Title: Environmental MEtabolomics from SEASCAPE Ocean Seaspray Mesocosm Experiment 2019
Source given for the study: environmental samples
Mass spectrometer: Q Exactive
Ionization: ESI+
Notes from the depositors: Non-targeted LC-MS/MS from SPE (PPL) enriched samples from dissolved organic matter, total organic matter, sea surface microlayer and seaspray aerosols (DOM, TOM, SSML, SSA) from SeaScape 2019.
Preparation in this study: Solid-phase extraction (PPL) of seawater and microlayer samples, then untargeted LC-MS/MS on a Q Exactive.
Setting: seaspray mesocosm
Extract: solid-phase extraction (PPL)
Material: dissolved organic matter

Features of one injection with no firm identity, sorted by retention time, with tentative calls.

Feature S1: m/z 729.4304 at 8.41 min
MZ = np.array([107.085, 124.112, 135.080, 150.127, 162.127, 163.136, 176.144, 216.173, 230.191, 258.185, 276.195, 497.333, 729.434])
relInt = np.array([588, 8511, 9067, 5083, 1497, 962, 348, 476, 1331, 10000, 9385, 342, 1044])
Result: Best ion formula, uncertain: C40H61N2O10+. Estimated probability 0.56.
Peaks:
729.434 = C40H61N2O10+ (precursor)
276.195 = C17H26NO2+
258.185 = C17H24NO+
230.191 = C16H24N+
216.173 = C15H22N+
162.127 = C11H16N+
150.127 = C10H16N+
135.080 = C9H11O+
124.112 = C8H14N+
107.085 = C8H11+

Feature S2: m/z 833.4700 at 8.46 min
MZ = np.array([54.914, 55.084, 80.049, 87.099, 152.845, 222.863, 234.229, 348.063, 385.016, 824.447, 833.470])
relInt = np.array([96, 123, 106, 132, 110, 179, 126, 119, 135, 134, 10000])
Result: Best ion formula, uncertain: C36H74NaO19+. This ion alone may not settle the call.

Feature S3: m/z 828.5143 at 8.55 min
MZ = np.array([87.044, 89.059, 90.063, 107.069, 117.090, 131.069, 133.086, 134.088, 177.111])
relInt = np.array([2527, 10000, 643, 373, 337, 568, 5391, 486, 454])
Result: [M+NH4]+ of C36H74O19; best candidate, uncertain: OCCOCCOCCOCCOCCOCCOCCOCCOCCOCCOCCOCCOCCOCCOCCOCCOCCOCCO. Likely class: Organooxygen compounds. Estimated probability 0.69.
Peaks:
177.111 = C8H17O4+
133.086 = C6H13O3+
131.069 = C6H11O3+
89.059 = C4H9O2+
87.044 = C4H7O2+
Candidates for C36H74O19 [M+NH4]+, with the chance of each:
OCCOCCOCCOCCOCCOCCOCCOCCOCCOCCOCCOCCOCCOCCOCCOCCOCCOCCO (0.69)
none of these (0.31)

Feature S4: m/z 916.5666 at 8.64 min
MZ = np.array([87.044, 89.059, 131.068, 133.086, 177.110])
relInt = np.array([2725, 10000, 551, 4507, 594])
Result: Likely OCCOCCOCCOCCOCCOCCOCCOCCOCCOCCOCCOCCOCCOCCOCCOCCOCCOCCOCCOCCO (C40H82O21, [M+NH4]+). Likely class: Organooxygen compounds. Estimated probability 0.77.
Peaks:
133.086 = C6H13O3+ (piece *CCOCCOCCO)
89.059 = C4H9O2+ (piece *CCOCCO)
87.044 = C4H7O2+
Candidates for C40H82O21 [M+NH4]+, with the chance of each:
OCCOCCOCCOCCOCCOCCOCCOCCOCCOCCOCCOCCOCCOCCOCCOCCOCCOCCOCCOCCO (0.77)
none of these (0.23)

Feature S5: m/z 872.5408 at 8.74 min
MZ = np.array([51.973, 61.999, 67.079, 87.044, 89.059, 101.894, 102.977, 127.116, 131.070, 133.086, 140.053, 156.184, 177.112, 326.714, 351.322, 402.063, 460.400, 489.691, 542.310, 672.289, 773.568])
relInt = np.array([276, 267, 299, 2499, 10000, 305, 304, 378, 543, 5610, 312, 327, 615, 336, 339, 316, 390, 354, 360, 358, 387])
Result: Likely OCCOCCOCCOCCOCCOCCOCCOCCOCCOCCOCCOCCOCCOCCOCCOCCOCCOCCOCCO (C38H78O20, [M+NH4]+). Likely class: Organooxygen compounds. Estimated probability 0.71.
Peaks:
177.112 = C8H17O4+ (piece *CCOCCOCCOCCO)
133.086 = C6H13O3+ (piece *CCOCCOCCO)
131.070 = C6H11O3+
89.059 = C4H9O2+ (piece *CCOCCO)
87.044 = C4H7O2+
Candidates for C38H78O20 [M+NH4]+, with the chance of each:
OCCOCCOCCOCCOCCOCCOCCOCCOCCOCCOCCOCCOCCOCCOCCOCCOCCOCCOCCO (0.71)
none of these (0.29)

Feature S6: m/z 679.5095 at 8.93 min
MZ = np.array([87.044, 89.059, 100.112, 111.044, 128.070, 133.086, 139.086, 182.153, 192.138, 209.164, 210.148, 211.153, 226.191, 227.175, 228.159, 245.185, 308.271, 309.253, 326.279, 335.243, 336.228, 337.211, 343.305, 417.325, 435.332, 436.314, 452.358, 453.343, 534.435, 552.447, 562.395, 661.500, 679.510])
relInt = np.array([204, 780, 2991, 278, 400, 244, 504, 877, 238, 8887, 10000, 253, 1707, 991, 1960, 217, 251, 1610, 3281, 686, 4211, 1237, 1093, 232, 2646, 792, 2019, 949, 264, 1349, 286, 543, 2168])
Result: [M+H]+ of C36H66N6O6; a weak lead is O=C1CCCCC(=O)NCCCCCCNC(=O)CCCCC(=O)NCCCCCCNC(=O)CCCCC(=O)NCCCCCCN1 or something close to it. Likely class: Lactams. Estimated probability 0.51.
Peaks:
679.510 = C36H67N6O6+ (precursor)
661.500 = C36H65N6O5+ (H2O lost)
552.447 = C30H58N5O4+
453.343 = C24H45N4O4+
452.358 = C24H46N5O3+
435.332 = C24H43N4O3+
343.305 = C18H39N4O2+
337.211 = C18H29N2O4+
336.228 = C18H30N3O3+
326.279 = C18H36N3O2+
309.253 = C18H33N2O2+
228.159 = C12H22NO3+
227.175 = C12H23N2O2+
226.191 = C12H24N3O+
210.148 = C12H20NO2+
209.164 = C12H21N2O+
182.153 = C11H20NO+
139.086 = C7H11N2O+
128.070 = C6H10NO2+
100.112 = C6H14N+
Candidates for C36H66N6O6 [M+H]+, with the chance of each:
O=C1CCCCC(=O)NCCCCCCNC(=O)CCCCC(=O)NCCCCCCNC(=O)CCCCC(=O)NCCCCCCN1 (0.35)
none of these (0.65)

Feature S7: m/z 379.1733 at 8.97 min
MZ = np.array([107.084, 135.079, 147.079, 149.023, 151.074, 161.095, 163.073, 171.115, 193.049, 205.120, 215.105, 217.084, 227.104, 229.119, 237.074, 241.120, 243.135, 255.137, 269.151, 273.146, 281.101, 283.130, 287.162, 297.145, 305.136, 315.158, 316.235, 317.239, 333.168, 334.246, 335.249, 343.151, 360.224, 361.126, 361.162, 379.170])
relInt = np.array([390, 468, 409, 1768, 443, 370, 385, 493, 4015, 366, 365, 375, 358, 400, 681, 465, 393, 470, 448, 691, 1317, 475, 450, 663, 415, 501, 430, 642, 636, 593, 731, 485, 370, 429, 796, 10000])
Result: Neutral losses: H2O to 361.162, 2 H2O to 343.151, CH2O2 to 333.168, CH2O2 + H2O to 315.158. No formula scored well. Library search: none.

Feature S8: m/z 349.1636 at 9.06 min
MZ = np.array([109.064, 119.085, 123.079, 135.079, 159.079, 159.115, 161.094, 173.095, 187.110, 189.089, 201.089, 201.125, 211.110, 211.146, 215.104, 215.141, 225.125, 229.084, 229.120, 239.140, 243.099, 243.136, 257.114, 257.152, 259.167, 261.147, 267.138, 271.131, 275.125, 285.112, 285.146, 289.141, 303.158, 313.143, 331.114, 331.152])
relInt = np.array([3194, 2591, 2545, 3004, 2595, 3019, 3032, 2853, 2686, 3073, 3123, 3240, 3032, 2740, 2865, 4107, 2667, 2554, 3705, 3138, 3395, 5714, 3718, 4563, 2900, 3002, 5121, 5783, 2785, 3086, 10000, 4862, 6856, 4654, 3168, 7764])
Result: Composition C19H25O6+; not identified further. A better scan would help confirm this.

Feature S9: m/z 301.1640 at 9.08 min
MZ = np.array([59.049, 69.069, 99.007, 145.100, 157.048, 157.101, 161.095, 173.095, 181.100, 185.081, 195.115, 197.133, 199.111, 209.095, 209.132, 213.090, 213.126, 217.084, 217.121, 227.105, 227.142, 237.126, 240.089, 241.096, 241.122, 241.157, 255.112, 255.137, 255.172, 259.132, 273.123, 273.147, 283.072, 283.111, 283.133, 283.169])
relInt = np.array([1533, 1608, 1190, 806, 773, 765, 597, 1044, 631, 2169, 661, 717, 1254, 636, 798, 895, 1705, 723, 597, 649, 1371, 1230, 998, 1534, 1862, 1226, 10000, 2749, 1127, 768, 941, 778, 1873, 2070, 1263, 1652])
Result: Best ion formula, uncertain: C15H25O6+. A better scan would help confirm this.

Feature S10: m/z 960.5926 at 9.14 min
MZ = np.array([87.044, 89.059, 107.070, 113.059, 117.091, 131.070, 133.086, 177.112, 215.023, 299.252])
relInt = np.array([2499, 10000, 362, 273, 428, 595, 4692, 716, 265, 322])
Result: Likely OCCOCCOCCOCCOCCOCCOCCOCCOCCOCCOCCOCCOCCOCCOCCOCCOCCOCCOCCOCCOCCO (C42H86O22, [M+NH4]+). Likely class: Organooxygen compounds. Estimated probability 0.77.
Peaks:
177.112 = C8H17O4+ (piece *CCOCCOCCOCCO)
133.086 = C6H13O3+ (piece *CCOCCOCCO)
131.070 = C6H11O3+
117.091 = C6H13O2+
89.059 = C4H9O2+ (piece *CCOCCO)
87.044 = C4H7O2+
Candidates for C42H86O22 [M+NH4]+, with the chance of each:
OCCOCCOCCOCCOCCOCCOCCOCCOCCOCCOCCOCCOCCOCCOCCOCCOCCOCCOCCOCCOCCO (0.77)
none of these (0.23)

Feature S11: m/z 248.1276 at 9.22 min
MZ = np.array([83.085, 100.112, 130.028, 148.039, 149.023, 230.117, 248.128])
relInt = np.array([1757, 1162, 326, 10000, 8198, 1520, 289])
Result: Likely 2-(cyclohexylcarbamoyl)benzoic acid, O=C(O)c1ccccc1C(=O)NC1CCCCC1 (C14H17NO3, [M+H]+). Likely class: Benzene and substituted derivatives. Estimated probability 0.76.
Peaks:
248.128 = C14H18NO3+ (precursor)
230.117 = C14H16NO2+ (H2O lost)
149.023 = C8H5O3+ (piece *C(=O)c1ccccc1C(=O)O)
148.039 = C8H6NO2+
100.112 = C6H14N+ (piece *NC1CCCCC1)
83.085 = C6H11+ (piece *C1CCCCC1)
Candidates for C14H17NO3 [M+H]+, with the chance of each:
2-(cyclohexylcarbamoyl)benzoic acid, O=C(O)c1ccccc1C(=O)NC1CCCCC1 (0.76)
none of these (0.24)

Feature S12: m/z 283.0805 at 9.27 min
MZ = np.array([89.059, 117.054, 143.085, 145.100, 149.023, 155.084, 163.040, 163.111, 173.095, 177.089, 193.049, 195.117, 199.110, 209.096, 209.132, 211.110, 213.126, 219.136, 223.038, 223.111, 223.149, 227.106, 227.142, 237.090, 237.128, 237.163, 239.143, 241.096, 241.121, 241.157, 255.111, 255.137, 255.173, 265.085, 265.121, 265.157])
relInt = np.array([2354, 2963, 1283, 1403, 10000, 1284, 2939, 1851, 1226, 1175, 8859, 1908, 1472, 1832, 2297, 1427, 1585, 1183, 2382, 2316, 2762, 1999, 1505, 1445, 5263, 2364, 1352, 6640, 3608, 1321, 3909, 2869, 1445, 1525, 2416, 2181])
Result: Ion C13H15O7+, likely [M+H]+ of C13H14O7; structure open.

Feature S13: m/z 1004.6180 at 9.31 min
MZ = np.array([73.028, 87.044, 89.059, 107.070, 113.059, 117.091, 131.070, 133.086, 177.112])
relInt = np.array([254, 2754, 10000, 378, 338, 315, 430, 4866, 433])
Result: Likely OCCOCCOCCOCCOCCOCCOCCOCCOCCOCCOCCOCCOCCOCCOCCOCCOCCOCCOCCOCCOCCOCCO (C44H90O23, [M+NH4]+). Estimated probability 0.75.
Peaks:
177.112 = C8H17O4+ (piece *CCOCCOCCOCCO)
133.086 = C6H13O3+ (piece *CCOCCOCCO)
131.070 = C6H11O3+
89.059 = C4H9O2+ (piece *CCOCCO)
87.044 = C4H7O2+
Candidates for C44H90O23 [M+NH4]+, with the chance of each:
OCCOCCOCCOCCOCCOCCOCCOCCOCCOCCOCCOCCOCCOCCOCCOCCOCCOCCOCCOCCOCCOCCO (0.75)
none of these (0.25)

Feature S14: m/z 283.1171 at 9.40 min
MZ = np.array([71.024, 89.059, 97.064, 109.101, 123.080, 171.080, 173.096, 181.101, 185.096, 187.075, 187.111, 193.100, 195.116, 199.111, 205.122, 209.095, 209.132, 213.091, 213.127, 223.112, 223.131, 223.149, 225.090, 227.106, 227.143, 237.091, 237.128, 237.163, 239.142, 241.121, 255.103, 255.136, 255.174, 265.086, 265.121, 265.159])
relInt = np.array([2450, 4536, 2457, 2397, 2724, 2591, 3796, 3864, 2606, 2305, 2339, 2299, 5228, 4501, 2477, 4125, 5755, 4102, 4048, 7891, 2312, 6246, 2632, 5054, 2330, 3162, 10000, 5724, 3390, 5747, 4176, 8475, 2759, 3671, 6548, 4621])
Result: Best ion formula, uncertain: C14H19O6+. A better scan would help confirm this.

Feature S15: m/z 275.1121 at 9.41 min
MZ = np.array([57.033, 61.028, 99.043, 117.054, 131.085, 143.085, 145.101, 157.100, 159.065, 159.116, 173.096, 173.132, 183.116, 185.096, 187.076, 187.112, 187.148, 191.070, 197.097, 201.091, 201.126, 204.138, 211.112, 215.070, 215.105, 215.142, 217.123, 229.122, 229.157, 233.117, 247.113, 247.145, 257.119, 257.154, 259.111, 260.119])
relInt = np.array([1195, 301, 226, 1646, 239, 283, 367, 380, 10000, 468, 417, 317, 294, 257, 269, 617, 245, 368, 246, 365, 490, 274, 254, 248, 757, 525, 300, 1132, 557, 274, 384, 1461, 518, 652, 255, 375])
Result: Best ion formula, uncertain: C12H19O7+. Estimated probability 0.57.
Peaks:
159.065 = C7H11O4+
117.054 = C5H9O3+
57.033 = C3H5O+
Candidates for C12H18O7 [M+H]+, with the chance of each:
2,3-diacetyloxypropyl 4-oxopentanoate, CC(=O)CCC(=O)OCC(COC(C)=O)OC(C)=O (0.09)
CC(=O)CCC(=O)OC(COC(C)=O)COC(C)=O (in silico) (0.08)
none of these (0.83)

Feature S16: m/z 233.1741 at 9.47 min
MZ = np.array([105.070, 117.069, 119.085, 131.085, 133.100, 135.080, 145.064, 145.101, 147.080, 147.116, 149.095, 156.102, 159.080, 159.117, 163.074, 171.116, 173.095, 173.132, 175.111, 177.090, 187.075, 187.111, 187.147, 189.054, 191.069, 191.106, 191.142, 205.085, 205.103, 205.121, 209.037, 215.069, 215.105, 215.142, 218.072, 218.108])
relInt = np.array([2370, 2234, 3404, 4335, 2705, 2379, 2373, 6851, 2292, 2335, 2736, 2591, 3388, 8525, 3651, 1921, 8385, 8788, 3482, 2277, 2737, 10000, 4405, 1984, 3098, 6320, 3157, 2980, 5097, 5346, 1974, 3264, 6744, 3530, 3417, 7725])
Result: No formula scored well. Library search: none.
